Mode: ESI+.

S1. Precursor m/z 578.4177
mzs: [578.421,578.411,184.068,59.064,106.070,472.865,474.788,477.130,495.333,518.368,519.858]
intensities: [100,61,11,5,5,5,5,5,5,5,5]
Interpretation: Tentative composition C30H61NO7P+. Observed at 5.1 min.

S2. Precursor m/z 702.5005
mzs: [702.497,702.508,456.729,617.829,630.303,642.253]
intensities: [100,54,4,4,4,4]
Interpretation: Tentative composition C38H73NO8P+. A better scan would help confirm this. Observed at 6.6 min.

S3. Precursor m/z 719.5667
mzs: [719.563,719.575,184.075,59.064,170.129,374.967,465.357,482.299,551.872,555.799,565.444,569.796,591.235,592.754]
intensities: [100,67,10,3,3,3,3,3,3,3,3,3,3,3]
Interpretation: Tentative composition C39H80N2O7P+. Observed at 6.9 min.

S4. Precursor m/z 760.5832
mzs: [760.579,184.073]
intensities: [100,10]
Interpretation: A weak lead: PC 34:1, C42H82NO8P, [M+H]+. Observed at 10.9 min.
Fragment ions: 184.073 C5H15NO4P+; 760.579 precursor

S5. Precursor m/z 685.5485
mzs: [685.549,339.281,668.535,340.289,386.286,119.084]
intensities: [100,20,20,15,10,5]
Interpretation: Tentative composition C42H73N2O5+. A better scan would help confirm this. Observed at 11.6 min.
Fragment ions: 339.281 C23H35N2+; 685.549 precursor

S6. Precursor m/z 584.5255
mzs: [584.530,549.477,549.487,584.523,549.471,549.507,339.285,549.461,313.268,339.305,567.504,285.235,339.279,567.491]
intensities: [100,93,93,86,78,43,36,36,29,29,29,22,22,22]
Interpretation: Tentative composition C35H70NO5+. Observed at 12.1 min.

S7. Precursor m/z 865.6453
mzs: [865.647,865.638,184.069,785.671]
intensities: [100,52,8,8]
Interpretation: Tentative composition C49H90N2O8P+. Observed at 12.7 min.

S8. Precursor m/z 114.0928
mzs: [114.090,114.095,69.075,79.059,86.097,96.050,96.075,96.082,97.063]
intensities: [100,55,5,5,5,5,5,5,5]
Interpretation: Tentative composition C6H12NO+. Observed at 17.7 min.

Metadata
Study design: Plasma lipidomics of women with cervical intraepithelial neoplasia grades 1 and 2/3, cervical cancer, and healthy controls. The study asks how plasma lipids change along progression from normal to precancer to cancer.
Preparation in this study: Plasma lipid extraction; UPLC (ACQUITY H-Class) coupled to TripleTOF 5600 mass spectrometer.
Run type: pooled QC
Dataset: Comparable plasma lipid changes in patients with high-grade cervical intraepithelial neoplasia and patients with cervical cancer
Accession: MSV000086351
